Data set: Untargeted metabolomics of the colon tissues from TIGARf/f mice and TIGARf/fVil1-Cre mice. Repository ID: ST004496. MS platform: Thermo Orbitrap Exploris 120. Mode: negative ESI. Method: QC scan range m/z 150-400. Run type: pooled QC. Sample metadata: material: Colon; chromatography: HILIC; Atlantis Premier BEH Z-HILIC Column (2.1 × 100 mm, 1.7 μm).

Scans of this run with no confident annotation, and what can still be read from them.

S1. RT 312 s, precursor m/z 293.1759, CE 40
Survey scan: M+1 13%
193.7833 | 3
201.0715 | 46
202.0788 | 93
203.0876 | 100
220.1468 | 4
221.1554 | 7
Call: Best ion formula, uncertain: C17H25O4-. Much of the strong signal is not assigned to this ion.

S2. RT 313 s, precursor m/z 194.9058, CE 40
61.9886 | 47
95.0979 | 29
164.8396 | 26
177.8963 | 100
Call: Reads as inorganic or metal-containing ion. This scan alone may not settle the call.

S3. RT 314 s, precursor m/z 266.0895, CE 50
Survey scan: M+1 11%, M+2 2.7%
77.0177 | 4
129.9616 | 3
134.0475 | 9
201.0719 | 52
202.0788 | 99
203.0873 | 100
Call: Best ion formula, uncertain: C10H12N5O4-. Much of the strong signal is not assigned to this ion.

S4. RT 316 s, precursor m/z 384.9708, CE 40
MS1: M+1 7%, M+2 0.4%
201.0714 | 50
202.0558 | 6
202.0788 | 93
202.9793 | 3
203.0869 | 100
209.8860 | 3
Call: Formula candidates: C16H11Cl2O5S- 0.20.

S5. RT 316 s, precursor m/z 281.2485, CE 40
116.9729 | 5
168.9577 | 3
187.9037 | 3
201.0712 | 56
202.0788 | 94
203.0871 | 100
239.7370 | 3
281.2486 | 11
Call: The ion is C18H33O2-. Much of the strong signal is not assigned to this ion. The spectrum may be mixed.

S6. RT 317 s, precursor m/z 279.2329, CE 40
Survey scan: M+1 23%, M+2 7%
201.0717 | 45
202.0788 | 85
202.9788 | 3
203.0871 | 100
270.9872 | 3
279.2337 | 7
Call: Best ion formula, uncertain: C18H31O2-. Much of the strong signal is not assigned to this ion.

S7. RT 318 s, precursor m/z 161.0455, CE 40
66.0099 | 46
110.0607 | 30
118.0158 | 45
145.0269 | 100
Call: The ion is C6H9O5-. Another ion of the same compound would help confirm this. The spectrum may be mixed.

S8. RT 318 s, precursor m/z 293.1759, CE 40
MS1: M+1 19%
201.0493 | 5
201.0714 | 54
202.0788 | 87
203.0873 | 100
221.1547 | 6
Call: Best ion formula, uncertain: C17H25O4-. Much of the strong signal is not assigned to this ion.

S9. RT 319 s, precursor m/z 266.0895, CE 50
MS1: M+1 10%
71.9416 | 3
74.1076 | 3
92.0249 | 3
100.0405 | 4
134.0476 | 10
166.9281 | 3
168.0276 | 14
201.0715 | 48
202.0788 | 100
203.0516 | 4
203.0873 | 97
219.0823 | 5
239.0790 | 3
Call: Best ion formula, uncertain: C10H12N5O4-. Much of the strong signal is not assigned to this ion.

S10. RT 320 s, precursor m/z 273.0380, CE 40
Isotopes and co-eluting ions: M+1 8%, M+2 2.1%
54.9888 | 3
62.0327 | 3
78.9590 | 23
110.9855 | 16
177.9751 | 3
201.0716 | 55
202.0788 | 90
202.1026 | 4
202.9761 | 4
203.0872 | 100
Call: Best ion formula, uncertain: C7H14O9P-. This spectrum alone may not be enough to confirm it. Much of the strong signal is not assigned to this ion.

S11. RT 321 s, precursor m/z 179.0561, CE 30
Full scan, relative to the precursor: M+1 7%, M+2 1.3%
78.0758 | 32
87.0091 | 92 "C3H3O3- (loss of C3H8O3)"
109.9570 | 27
161.0458 | 76 "C6H9O5- (loss of H2O)"
179.0569 | 100 "C6H11O6- (precursor)"
Call: Ion C6H11O6-, likely [M-H]- of C6H12O6; structure open.
Structure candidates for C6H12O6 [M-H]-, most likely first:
myo-Inositol, OC1C(O)C(O)C(O)C(O)C1O (34%)
3-deoxy-arabino-hexonic acid, O=C(O)C(O)CC(O)C(O)CO (4%)
not listed (62%)

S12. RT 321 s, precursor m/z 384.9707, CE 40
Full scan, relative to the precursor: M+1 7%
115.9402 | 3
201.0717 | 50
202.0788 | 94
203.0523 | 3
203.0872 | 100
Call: Formula candidates: C16H11Cl2O5S- 0.17.

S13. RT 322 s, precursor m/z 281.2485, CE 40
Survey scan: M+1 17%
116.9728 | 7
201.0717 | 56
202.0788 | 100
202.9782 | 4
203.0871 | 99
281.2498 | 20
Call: The ion is C18H33O2-. Much of the strong signal is not assigned to this ion.

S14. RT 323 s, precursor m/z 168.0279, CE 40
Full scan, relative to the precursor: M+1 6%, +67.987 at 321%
50.0028 | 29 "C3N-"
54.9131 | 28
87.0127 | 30
100.0405 | 85 "C4H6NO2- (loss of CHNaO2)"
168.0290 | 100 "C5H7NNaO4- (precursor)"
Call: Likely glutamic acid, NC(CCC(=O)O)C(=O)O (C5H9NO4, [M+Na-2H]-). Class: Carboxylic acids and derivatives. Another ion of the same compound would help confirm this.

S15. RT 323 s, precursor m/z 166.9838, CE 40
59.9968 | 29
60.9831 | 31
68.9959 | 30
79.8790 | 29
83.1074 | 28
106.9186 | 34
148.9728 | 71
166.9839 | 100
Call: Reads as inorganic or metal-containing ion. The spectrum may be mixed.

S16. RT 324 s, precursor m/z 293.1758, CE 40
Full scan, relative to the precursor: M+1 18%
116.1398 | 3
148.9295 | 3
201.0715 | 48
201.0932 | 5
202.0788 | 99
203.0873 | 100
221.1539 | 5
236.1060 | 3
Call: Best ion formula, uncertain: C17H25O4-. Much of the strong signal is not assigned to this ion.

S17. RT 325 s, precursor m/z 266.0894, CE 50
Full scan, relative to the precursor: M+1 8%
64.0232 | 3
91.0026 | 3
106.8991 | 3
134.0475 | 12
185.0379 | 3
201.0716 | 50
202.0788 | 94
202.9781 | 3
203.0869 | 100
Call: Best ion formula, uncertain: C10H12N5O4-. Much of the strong signal is not assigned to this ion.

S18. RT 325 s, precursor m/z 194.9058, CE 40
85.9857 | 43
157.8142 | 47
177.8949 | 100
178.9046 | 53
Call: Reads as inorganic or metal-containing ion.

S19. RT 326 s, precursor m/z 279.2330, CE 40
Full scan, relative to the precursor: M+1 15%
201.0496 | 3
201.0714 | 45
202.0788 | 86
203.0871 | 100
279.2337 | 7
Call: Best ion formula, uncertain: C18H31O2-. Much of the strong signal is not assigned to this ion.
